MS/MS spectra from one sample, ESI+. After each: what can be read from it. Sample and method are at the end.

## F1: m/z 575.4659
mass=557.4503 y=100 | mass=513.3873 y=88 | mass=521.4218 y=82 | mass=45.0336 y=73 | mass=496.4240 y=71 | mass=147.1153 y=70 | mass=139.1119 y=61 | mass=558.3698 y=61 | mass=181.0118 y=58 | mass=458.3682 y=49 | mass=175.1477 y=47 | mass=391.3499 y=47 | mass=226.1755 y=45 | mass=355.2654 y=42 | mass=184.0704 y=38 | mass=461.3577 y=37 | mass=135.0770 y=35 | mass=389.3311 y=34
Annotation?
Low-mass fragments fit 139.1119 C9H15O+, 45.0336 C2H5O+. Formula: undetermined. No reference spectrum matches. Eluted at 1.5 min.

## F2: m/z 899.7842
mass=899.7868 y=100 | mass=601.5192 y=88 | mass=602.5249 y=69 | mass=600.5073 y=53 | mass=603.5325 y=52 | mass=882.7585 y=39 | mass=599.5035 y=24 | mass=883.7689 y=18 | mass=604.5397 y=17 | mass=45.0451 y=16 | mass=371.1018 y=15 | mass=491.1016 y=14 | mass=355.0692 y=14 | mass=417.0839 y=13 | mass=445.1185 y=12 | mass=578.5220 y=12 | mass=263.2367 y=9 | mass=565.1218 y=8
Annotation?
Mass differences fit NH3 to 882.7585. Formula: undetermined. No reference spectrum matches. Eluted at 0.9 min.

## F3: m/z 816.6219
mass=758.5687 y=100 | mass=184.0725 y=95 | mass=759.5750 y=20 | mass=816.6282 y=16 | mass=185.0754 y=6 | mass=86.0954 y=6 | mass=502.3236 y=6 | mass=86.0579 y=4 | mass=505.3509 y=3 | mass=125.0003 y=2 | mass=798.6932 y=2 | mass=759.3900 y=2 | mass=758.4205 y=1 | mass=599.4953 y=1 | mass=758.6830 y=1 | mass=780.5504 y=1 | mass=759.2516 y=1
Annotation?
Tentative composition C47H88NNaO6P+. Another ion of the same compound would help confirm this. Eluted at 1.3 min.

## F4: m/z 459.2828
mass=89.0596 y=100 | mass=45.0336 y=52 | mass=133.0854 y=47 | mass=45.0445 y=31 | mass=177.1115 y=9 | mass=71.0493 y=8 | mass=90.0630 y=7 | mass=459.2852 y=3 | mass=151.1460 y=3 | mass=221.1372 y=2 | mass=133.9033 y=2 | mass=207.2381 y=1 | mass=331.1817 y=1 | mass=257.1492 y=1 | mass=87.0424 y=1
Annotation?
Likely decaethylene glycol, OCCOCCOCCOCCOCCOCCOCCOCCOCCOCCO or a close isomer (C20H42O11, [M+H]+). Eluted at 2.0 min.
Peaks: m/z 45.0336 C2H5O+; m/z 71.0493 C4H7O+; m/z 89.0596 C4H9O2+; m/z 133.0854 C6H13O3+; m/z 177.1115 C8H17O4+
Chance of each structure for C20H42O11 [M+H]+: decaethylene glycol, OCCOCCOCCOCCOCCOCCOCCOCCOCCOCCO, p=40%; none of these, p=60%

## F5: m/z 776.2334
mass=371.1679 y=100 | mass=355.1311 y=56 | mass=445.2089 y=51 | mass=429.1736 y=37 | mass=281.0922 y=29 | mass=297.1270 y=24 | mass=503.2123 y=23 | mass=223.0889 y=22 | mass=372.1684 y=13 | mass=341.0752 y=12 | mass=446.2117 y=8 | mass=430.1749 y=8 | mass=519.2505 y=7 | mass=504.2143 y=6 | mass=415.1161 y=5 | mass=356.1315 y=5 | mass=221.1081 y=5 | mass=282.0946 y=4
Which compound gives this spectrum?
Reads as siloxane background ion. A better scan would help confirm this. Eluted at 0.9 min.

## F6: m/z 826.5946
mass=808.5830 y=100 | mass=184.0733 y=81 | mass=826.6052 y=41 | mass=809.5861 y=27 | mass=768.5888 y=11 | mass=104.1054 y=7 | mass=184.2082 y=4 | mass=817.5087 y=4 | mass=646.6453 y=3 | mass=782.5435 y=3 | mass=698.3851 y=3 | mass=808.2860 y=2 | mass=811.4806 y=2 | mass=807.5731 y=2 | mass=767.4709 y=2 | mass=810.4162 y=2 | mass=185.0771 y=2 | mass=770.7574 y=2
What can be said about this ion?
Ion C46H85NO9P+, likely [M+H]+ of C46H84NO9P; structure open. Eluted at 2.2 min.
Peaks: m/z 184.0733 C5H15NO4P+; m/z 768.5888 C44H83NO7P+ (C2H2O2 lost); m/z 808.5830 C46H83NO8P+ (H2O lost)

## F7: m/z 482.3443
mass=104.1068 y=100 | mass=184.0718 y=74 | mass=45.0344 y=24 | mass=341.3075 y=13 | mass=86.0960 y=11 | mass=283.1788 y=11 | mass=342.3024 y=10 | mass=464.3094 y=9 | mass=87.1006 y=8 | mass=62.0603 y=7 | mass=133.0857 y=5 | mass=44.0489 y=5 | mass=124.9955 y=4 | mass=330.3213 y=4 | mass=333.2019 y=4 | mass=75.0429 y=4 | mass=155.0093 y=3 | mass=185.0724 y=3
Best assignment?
Low-mass fragments fit 104.1068 C5H14NO+, 86.0960 C5H12N+, 62.0603 C2H8NO+, 44.0489 C2H6N+. Possible markers: 104.1068 (choline). Formula: undetermined. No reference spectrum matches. Eluted at 2.0 min.

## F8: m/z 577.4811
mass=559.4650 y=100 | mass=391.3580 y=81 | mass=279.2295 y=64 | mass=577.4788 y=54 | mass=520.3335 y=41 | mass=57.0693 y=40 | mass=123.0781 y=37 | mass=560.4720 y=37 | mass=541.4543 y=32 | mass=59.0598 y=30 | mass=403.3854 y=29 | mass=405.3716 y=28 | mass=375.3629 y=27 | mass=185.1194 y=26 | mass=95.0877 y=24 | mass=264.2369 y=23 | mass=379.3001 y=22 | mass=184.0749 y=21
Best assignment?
Tentative composition C36H65O5+. Eluted at 1.4 min.

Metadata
Organism or sample type: Homo sapiens
MS platform: 6545 Q-TOF LC/MS
Dose: 10 uL injection
Data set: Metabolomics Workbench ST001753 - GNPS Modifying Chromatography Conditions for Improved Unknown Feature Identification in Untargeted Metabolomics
